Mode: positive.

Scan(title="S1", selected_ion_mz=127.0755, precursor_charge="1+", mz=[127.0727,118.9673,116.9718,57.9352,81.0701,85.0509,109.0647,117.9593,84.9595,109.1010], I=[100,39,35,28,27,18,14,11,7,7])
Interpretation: Losses from the precursor: H2O to 109.0647, CH2O2 to 81.0701. Small ions: 109.0647 C7H9O+, 81.0701 C6H9+. tR 489 s.

Scan(title="S2", selected_ion_mz=367.1725, precursor_charge="1+", mz=[123.0417,367.1731,237.1094,137.0571,307.2185,121.0615,346.8189,72.9298,90.0215,58.9365], I=[100,71,47,44,33,31,29,24,24,22], assignment=["C5H8NaO2+","C17H28NaO7+ (precursor)","C11H18NaO4+","C6H10NaO2+","","C6H10NaO+","","","",""])
Interpretation: Tentative composition C17H28NaO7+. The call may need more than this one scan. Estimated probability 0.66. tR 327 s.

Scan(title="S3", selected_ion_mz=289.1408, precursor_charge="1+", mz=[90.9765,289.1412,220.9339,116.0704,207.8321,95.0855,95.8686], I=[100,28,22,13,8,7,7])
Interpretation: Tentative composition C15H22NaO4+. This ion alone may not settle the call. Some main peaks are unassigned, so the spectrum may be mixed. tR 313 s.

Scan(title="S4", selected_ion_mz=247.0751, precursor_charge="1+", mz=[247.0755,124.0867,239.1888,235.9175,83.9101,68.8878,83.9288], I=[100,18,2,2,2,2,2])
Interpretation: Ranked ion formulas (unconfirmed): C12H12ClN4+ (score 0.10, explains 39%). tR 379 s.

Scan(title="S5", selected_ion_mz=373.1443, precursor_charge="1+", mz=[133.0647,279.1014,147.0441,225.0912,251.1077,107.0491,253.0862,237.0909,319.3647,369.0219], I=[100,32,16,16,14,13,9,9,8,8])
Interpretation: Ranked ion formulas (unconfirmed): C18H27Cl2N2O2+ (score 0.15, explains 83%). Small ions: 107.0491 C7H7O+. tR 219 s.

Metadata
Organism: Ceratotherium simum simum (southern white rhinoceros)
Acquired on: Q Exactive
Sample: extract: methanol-water (1:1); material: feces; method: C18 reverse phase, positive ESI, Q Exactive; health: healthy; sex: male
Project: SD Zoo - Rhino fecal samples 2019
Keywords: Rhino, fecal
